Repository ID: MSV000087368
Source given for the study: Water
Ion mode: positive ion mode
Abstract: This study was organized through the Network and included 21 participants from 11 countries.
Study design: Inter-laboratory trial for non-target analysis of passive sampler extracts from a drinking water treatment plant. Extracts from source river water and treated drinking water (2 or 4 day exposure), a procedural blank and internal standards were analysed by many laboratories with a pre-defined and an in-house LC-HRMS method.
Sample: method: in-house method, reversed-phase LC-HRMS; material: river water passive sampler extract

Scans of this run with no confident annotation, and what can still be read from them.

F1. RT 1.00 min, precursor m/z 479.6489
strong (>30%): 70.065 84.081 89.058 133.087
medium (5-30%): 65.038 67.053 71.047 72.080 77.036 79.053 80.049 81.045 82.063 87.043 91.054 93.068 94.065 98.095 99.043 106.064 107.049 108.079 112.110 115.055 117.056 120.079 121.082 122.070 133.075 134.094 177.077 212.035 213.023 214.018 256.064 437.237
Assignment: Likely inorganic or metal-containing ion. A better scan would help confirm this.

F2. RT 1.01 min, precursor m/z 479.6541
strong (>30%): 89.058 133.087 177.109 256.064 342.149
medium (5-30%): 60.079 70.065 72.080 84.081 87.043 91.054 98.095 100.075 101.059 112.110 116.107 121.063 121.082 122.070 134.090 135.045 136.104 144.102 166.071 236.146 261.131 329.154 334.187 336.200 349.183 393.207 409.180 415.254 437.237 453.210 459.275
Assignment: Likely inorganic or metal-containing ion. A better scan would help confirm this.

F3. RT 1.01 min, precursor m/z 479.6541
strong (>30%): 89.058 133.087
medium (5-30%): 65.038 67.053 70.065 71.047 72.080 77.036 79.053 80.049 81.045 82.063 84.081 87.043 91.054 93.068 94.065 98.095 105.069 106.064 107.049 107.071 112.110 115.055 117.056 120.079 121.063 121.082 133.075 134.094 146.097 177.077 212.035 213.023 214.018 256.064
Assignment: Likely inorganic or metal-containing ion. A better scan would help confirm this.

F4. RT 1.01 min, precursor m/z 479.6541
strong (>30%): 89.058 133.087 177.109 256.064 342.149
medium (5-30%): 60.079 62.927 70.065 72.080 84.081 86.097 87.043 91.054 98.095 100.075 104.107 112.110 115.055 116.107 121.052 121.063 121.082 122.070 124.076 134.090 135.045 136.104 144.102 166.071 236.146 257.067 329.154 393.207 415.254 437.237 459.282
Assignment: Likely inorganic or metal-containing ion. A better scan would help confirm this.

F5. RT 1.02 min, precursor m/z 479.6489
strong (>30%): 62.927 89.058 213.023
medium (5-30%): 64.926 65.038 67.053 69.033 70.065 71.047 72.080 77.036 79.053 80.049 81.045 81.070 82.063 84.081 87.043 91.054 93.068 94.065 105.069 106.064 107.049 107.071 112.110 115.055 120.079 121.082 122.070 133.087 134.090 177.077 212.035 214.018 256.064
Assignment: Likely inorganic or metal-containing ion. A better scan would help confirm this.

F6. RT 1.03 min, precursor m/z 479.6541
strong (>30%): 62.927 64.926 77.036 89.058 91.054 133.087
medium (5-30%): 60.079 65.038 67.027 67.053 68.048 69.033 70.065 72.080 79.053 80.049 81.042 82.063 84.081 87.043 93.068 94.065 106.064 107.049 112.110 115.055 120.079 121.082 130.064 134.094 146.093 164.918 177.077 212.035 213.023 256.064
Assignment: Likely inorganic or metal-containing ion. A better scan would help confirm this.

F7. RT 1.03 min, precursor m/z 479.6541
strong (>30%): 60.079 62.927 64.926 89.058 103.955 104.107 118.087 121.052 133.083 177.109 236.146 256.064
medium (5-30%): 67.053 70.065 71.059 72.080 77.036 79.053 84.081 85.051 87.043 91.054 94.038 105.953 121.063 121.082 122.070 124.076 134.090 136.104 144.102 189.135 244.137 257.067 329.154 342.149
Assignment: Likely inorganic or metal-containing ion. A better scan would help confirm this.

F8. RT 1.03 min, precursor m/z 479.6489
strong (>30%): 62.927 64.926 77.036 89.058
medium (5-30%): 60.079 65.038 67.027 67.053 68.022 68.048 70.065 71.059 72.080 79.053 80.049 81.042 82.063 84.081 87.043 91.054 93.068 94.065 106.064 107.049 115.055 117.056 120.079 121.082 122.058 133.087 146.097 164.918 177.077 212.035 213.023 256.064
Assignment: Likely inorganic or metal-containing ion. A better scan would help confirm this.

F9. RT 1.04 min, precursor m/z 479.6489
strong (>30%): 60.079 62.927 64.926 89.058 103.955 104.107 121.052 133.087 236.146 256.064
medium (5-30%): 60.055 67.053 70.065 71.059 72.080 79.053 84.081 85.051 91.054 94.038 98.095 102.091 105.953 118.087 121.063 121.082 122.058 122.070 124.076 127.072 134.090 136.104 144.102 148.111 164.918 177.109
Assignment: Likely inorganic or metal-containing ion. A better scan would help confirm this.

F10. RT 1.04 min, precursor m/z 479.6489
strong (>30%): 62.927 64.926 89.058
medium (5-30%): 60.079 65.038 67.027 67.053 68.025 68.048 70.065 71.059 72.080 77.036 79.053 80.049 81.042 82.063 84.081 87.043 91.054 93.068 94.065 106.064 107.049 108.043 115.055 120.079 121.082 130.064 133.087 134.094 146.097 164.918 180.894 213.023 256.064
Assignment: Likely inorganic or metal-containing ion. A better scan would help confirm this.

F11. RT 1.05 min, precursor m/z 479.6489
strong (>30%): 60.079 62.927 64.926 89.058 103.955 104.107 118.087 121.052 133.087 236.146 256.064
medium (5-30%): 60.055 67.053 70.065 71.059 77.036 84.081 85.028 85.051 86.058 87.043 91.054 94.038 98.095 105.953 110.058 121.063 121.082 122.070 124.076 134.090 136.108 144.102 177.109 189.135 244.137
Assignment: Likely inorganic or metal-containing ion. A better scan would help confirm this.

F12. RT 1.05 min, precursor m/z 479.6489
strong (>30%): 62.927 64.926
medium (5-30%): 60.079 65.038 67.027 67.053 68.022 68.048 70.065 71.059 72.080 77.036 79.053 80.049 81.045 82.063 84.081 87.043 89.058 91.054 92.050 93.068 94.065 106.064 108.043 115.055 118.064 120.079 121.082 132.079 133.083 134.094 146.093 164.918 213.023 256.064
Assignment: Likely inorganic or metal-containing ion. A better scan would help confirm this.

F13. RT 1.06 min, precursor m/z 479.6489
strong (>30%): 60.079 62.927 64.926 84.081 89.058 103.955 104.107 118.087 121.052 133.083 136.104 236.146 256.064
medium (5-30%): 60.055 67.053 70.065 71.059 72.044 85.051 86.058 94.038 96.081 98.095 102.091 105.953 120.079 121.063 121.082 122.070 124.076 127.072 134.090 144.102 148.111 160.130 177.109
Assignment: Likely inorganic or metal-containing ion. A better scan would help confirm this.

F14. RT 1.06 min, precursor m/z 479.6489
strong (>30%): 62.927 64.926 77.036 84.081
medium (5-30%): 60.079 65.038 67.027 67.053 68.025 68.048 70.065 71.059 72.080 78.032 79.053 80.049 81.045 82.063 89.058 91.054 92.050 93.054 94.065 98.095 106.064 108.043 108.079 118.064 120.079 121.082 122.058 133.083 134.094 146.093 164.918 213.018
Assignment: Likely inorganic or metal-containing ion. A better scan would help confirm this.

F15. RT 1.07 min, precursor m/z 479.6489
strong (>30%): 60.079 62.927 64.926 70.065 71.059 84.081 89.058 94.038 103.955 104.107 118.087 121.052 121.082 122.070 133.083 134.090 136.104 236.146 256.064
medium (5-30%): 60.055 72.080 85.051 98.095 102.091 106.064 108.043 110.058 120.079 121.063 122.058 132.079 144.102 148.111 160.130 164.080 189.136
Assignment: Likely inorganic or metal-containing ion. A better scan would help confirm this.

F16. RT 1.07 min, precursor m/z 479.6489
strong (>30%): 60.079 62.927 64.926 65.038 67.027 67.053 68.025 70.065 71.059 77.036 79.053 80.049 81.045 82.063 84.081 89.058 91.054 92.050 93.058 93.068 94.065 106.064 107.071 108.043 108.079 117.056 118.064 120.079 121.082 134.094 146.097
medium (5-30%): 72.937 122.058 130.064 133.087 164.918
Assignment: Likely inorganic or metal-containing ion. A better scan would help confirm this.
